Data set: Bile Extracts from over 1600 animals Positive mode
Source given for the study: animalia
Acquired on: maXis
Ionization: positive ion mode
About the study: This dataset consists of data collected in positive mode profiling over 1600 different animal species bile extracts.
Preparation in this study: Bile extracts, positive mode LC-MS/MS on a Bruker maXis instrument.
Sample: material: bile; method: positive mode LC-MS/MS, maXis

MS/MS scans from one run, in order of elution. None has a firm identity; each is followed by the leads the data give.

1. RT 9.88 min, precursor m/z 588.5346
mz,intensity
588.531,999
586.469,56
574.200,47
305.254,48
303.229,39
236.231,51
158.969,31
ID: Ion formula C36H71NNaO3+; adduct and structure open. Another ion of the same compound would help confirm this.

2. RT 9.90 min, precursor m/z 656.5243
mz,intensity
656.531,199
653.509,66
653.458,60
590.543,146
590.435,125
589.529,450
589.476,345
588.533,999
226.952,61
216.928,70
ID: Reads as inorganic or metal-containing ion. Confidence 0.80.

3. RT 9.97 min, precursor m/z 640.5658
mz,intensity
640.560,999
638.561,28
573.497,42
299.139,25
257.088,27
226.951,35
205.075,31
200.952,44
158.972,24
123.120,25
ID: Ion formula probably C40H75NNaO3+. Another ion of the same compound would help confirm this.

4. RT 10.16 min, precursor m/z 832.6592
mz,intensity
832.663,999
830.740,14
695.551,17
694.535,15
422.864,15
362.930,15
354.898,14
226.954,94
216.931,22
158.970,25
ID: Ion formula C48H91NNaO8+; adduct and structure open. Another ion of the same compound would help confirm this.

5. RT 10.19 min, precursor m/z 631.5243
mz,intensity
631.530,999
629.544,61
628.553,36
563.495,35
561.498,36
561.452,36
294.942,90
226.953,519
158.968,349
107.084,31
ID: Reads as inorganic or metal-containing ion. Confidence 0.80.

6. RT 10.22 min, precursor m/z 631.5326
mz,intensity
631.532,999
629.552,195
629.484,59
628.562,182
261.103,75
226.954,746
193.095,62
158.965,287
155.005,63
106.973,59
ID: Reads as inorganic or metal-containing ion. Confidence 0.80.

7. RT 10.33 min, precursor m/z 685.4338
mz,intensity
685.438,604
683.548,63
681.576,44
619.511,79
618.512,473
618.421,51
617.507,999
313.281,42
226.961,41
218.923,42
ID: Reads as siloxane background ion. A better scan would help confirm this. Confidence 0.93.

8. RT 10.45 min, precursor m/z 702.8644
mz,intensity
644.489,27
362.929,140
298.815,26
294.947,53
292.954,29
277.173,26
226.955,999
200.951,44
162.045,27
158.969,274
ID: Probably not a sample metabolite as such: salt cluster ion, C7H14O21P2Na9+. A better scan would help confirm this. Confidence 0.70.

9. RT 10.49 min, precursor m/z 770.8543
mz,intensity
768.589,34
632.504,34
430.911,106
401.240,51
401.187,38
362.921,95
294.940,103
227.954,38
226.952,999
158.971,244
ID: Probably not a sample metabolite as such: salt cluster ion, C11H7O18F6Na10+. A better scan would help confirm this. Confidence 0.88.

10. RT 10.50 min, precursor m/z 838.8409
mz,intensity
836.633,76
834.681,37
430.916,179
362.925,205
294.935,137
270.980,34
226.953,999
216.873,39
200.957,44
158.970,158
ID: Probably not a sample metabolite as such: salt cluster ion, C12H8O20F6Na11+. Confidence 0.89.

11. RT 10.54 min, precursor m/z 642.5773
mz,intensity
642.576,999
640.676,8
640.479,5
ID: Ion formula probably C42H76NO3+. A better scan would help confirm this.

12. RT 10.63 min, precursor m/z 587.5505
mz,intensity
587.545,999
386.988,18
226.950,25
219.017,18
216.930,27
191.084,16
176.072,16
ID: Reads as inorganic or metal-containing ion. A better scan would help confirm this. Confidence 0.78.

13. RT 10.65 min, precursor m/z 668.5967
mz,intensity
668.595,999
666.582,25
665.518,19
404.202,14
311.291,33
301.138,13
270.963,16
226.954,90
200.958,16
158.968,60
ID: Ion formula probably C42H79NNaO3+. Another ion of the same compound would help confirm this.

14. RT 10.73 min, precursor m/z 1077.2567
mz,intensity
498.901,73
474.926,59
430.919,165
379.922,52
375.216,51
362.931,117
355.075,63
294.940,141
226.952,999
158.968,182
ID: Reads as siloxane background ion. A better scan would help confirm this. Confidence 0.93.

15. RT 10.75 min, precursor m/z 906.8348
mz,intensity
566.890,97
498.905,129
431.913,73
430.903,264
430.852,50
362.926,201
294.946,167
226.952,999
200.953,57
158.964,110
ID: Probably not a sample metabolite as such: salt cluster ion, C13H13O26Na14+. A better scan would help confirm this. Confidence 0.83.
